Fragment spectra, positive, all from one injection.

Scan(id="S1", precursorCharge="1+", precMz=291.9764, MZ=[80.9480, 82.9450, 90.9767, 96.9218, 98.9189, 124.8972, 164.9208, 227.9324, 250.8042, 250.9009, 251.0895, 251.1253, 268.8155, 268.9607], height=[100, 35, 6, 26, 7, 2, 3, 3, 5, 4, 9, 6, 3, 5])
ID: Likely inorganic or metal-containing ion. Observed at 37 s.

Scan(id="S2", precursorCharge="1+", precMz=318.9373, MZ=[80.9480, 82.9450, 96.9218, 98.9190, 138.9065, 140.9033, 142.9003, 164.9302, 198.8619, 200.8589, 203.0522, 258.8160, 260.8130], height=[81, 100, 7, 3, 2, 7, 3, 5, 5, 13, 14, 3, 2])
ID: Likely inorganic or metal-containing ion. Observed at 38 s.

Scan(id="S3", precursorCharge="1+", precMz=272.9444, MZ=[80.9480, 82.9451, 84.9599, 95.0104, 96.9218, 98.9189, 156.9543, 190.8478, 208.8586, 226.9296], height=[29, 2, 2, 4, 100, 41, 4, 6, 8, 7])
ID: Likely inorganic or metal-containing ion. Observed at 38 s.

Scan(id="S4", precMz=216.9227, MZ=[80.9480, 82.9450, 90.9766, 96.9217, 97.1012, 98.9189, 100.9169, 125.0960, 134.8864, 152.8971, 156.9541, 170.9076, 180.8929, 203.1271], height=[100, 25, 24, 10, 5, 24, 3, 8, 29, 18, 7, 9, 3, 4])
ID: Reads as salt cluster ion (C2O2ClF3Na3+). Observed at 39 s.

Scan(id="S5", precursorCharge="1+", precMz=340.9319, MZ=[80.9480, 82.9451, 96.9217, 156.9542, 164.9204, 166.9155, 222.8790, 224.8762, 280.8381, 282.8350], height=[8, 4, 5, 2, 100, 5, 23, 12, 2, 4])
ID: Likely inorganic or metal-containing ion. Observed at 39 s.

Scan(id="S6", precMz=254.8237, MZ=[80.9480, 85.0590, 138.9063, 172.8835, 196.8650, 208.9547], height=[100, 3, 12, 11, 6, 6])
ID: Likely inorganic or metal-containing ion. Observed at 40 s.

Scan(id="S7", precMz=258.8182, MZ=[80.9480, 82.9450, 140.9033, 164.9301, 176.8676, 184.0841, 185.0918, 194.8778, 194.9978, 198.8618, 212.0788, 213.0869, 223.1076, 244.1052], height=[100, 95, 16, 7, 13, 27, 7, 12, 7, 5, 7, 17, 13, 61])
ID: Likely inorganic or metal-containing ion. Observed at 41 s.

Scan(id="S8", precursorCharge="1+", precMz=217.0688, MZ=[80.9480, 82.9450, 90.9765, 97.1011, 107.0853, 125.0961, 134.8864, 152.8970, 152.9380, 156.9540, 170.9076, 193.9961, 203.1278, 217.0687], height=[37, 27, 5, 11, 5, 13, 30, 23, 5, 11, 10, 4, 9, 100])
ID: Not annotated. Observed at 42 s.

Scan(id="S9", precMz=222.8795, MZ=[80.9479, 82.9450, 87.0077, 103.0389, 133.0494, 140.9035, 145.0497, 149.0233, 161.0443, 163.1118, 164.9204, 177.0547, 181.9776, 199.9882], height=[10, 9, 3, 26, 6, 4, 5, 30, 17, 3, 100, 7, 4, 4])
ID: Likely inorganic or metal-containing ion. This scan alone may not settle the call. Observed at 43 s.

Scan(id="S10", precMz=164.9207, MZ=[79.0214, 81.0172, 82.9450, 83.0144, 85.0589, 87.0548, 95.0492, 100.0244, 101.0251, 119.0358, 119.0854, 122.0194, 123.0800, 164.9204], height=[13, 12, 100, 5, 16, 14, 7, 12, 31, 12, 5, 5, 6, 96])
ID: Not annotated. Observed at 44 s.

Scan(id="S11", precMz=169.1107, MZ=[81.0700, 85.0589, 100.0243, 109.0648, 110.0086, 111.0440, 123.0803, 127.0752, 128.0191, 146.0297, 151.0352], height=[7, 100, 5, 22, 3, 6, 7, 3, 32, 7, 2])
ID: Possibly a dimer of the ion at 85.0589. By mass alone: 123.0803 C8H11O+, 111.0440 C6H7O2+, 109.0648 C7H9O+. Observed at 44 s.

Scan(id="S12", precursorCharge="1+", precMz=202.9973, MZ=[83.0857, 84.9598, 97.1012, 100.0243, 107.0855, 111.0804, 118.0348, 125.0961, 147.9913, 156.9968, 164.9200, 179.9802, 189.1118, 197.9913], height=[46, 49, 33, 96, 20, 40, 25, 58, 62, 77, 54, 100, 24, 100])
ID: Not annotated. Observed at 44 s.

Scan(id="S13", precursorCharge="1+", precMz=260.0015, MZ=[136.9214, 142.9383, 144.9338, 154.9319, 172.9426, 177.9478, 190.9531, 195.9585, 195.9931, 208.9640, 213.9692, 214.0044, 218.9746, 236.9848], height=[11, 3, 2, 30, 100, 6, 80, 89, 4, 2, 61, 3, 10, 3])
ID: Likely inorganic or metal-containing ion. Observed at 46 s.

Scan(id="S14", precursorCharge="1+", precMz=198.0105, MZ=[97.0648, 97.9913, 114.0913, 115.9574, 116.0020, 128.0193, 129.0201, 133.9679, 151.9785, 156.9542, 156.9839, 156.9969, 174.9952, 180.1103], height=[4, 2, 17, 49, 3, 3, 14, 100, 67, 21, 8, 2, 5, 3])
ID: Likely inorganic or metal-containing ion. Observed at 47 s.

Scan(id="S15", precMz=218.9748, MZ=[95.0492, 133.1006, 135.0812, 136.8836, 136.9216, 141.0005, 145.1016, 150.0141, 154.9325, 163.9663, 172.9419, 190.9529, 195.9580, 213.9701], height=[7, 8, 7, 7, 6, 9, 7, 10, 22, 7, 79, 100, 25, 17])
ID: Likely inorganic or metal-containing ion. Observed at 48 s.

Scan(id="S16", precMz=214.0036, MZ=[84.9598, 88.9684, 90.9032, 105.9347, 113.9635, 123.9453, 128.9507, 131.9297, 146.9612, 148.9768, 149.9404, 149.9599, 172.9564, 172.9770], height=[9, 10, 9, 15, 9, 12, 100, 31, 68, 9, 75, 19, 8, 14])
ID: Likely inorganic or metal-containing ion. Observed at 49 s.

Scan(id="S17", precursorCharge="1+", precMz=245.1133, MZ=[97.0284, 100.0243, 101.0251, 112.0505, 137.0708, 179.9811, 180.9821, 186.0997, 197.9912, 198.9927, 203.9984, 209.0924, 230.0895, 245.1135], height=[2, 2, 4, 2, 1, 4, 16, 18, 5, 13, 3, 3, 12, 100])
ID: [M+H]+ of C10H16N2O5; best candidate, uncertain: Palythine, COC1=C(N)CC(O)(CO)CC1=NCC(=O)O. Observed at 49 s.

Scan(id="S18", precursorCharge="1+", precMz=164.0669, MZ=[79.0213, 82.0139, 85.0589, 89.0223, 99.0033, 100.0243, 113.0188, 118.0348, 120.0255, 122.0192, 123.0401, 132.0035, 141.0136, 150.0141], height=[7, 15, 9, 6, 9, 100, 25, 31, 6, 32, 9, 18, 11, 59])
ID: Reads as magnesium adduct ion (MgC6H10N3O+). Observed at 49 s.

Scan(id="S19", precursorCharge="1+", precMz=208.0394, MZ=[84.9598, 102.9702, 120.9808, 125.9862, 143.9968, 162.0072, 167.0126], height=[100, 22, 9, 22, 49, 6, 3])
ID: Reads as calcium adduct ion (CaC7H10N3O2+). Observed at 50 s.

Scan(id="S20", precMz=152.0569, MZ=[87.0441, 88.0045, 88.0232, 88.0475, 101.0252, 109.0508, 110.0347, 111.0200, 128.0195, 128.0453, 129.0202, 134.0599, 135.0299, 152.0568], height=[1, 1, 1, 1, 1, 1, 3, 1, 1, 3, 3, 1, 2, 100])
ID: Composition C5H6N5O+; not identified further. Observed at 51 s.

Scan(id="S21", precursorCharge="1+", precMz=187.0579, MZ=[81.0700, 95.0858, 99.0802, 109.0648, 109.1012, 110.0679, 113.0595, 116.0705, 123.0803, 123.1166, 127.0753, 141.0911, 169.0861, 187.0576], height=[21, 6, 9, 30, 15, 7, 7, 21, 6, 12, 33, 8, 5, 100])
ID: Tentative composition C6H12NaO5+. This spectrum alone may not be enough to confirm it. Observed at 51 s.

Scan(id="S22", precursorCharge="1+", precMz=193.0896, MZ=[99.0441, 103.0389, 107.9598, 113.0597, 117.0545, 128.0191, 129.0200, 131.0702, 136.0617, 146.9966, 147.0302, 170.0652], height=[5, 15, 4, 8, 3, 5, 16, 100, 9, 3, 2, 3], ion=["C5H7O2+ (C3H10OS lost)", "C4H7O3+ (C4H10S lost)", "", "C6H9O2+ (C2H8OS lost)", "", "", "", "C6H11O3+ (C2H6S lost)", "", "", "", ""])
ID: Tentative composition C8H17O3S+. Observed at 53 s.
Possible structures for C8H17O3S [M]+ (probability): COC(=O)CC(O)CC[S+](C)C (in silico): 0.15; something else: 0.85

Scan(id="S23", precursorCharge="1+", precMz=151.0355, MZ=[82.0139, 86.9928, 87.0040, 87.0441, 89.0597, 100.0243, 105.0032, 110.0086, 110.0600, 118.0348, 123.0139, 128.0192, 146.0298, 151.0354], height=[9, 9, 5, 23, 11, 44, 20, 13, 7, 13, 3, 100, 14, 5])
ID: Reads as magnesium adduct ion (MgC5H7N2O2+). This scan alone may not settle the call. Observed at 53 s.

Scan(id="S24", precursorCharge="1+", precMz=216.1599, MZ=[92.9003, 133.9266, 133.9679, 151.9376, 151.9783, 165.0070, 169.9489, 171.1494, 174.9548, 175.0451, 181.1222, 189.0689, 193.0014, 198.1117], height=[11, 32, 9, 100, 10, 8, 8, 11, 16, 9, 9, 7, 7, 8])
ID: Tentative composition C11H22NO3+. Some main peaks are unassigned, so the spectrum may be mixed. Observed at 54 s.

Scan(id="S25", precursorCharge="1+", precMz=285.1451, MZ=[195.1127, 197.0919, 224.1156, 225.1234, 226.1313, 239.1024, 239.1388, 241.0822, 249.1235, 252.1105, 253.1179, 267.1340, 270.1210, 285.1445], height=[1, 12, 5, 6, 4, 9, 5, 1, 1, 10, 2, 1, 16, 100], ion=["C10H15N2O2+ (C3H6O3 lost)", "C9H13N2O3+ (C4H8O2 lost)", "C11H16N2O3+•", "C11H17N2O3+ (C2H4O2 lost)", "C11H18N2O3+•", "C11H15N2O4+ (C2H6O lost)", "C12H19N2O3+ (CH2O2 lost)", "C10H13N2O5+ (C3H8 lost)", "C13H17N2O3+ (2 H2O lost)", "C12H16N2O4+•", "C12H17N2O4+ (CH4O lost)", "C13H19N2O4+ (H2O lost)", "C12H18N2O5+•", "precursor"])
ID: Likely Palythene, CC=CNC1=C(OC)C(=NCC(=O)O)CC(O)(CO)C1 (C13H20N2O5, [M+H]+). Likely class: Carboxylic acids and derivatives. Observed at 55 s.
Possible structures for C13H20N2O5 [M+H]+ (probability): Palythene, CC=CNC1=C(OC)C(=NCC(=O)O)CC(O)(CO)C1: 0.76; something else: 0.24

Scan(id="S26", precursorCharge="1+", precMz=252.0732, MZ=[86.0963, 88.0756, 136.0618, 148.0618, 162.0775, 177.1144, 188.0568, 192.0516, 192.1012, 206.0672, 216.0513, 234.0615, 234.1117, 252.0724], height=[1, 1, 31, 3, 49, 2, 11, 22, 1, 15, 1, 15, 1, 100], ion=["", "", "C5H6N5+ protonated adenine", "C6H6N5+ (C3H4O4 lost)", "C7H8N5+ (C2H2O4 lost)", "", "C8H6N5O+ (CH2O2 + H2O lost)", "C7H6N5O2+ (C2H4O2 lost)", "", "C8H8N5O2+ (CH2O2 lost)", "", "C9H8N5O3+ (H2O lost)", "", "precursor"])
ID: Likely 2-(9H-purin-6-ylamino)butanedioic acid, O=C(O)CC(Nc1ncnc2[nH]cnc12)C(=O)O (C9H9N5O4, [M+H]+). Likely class: Carboxylic acids and derivatives. Observed at 56 s.
Possible structures for C9H9N5O4 [M+H]+ (probability): 2-(9H-purin-6-ylamino)butanedioic acid, O=C(O)CC(Nc1ncnc2[nH]cnc12)C(=O)O: 0.70; something else: 0.30

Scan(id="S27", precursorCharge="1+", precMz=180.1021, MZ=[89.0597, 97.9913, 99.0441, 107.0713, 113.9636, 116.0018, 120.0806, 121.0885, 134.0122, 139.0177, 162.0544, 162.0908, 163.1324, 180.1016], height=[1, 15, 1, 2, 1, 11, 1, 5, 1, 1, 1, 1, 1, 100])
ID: Tentative composition C10H14NO2+. Observed at 59 s.

Scan(id="S28", precMz=181.0531, MZ=[85.0285, 89.0234, 89.0598, 111.9683, 117.0546, 121.1012, 123.0804, 129.9785, 135.0473, 135.1169, 149.0266, 153.0656, 163.0866, 163.1117], height=[27, 16, 14, 20, 100, 12, 34, 9, 19, 11, 9, 10, 10, 12], ion=["C4H5O2+ (C2H8O2S lost)", "C3H5O3+ (C3H8OS lost)", "C4H9O2+ (C2H4O2S lost)", "", "C5H9O3+ (CH4OS lost)", "", "", "", "C5H11O2S+ (CH2O2 lost)", "", "C5H9O3S+ (CH4O lost)", "", "", ""])
ID: C6H13O4S+; most likely C6H12O4S as [M+H]+. No structure assigned. Observed at 60 s.

Scan(id="S29", precMz=168.1233, MZ=[84.9597, 89.0597, 107.0702, 133.0858, 144.9975, 151.0964], height=[4, 100, 6, 13, 3, 59], ion=["", "C4H9O2+ (C2H9NO2 lost)", "C4H11O3+ (C2H7NO lost)", "C6H13O3+ (H2O + NH3 lost)", "", "C6H15O4+ (NH3 lost)"])
ID: Likely Triethylene glycol, OCCOCCOCCO (C6H14O4, [M+NH4]+). Likely class: Organooxygen compounds. Observed at 61 s.
Possible structures for C6H14O4 [M+NH4]+ (probability): Triethylene glycol, OCCOCCOCCO: 0.80; something else: 0.20

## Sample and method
Source given for the study: environmental samples
Mass spectrometer: Q Exactive
Preparation in this study: PPL solid-phase extraction of seawater DOM acidified to different pH; non-targeted LC-MS/MS on Q Exactive.
Sample: treatment: sample pH 5 before extraction; material: seawater dissolved organic matter; setting: coastal pier, seawater; extract: PPL solid-phase extraction at pH 5
Project: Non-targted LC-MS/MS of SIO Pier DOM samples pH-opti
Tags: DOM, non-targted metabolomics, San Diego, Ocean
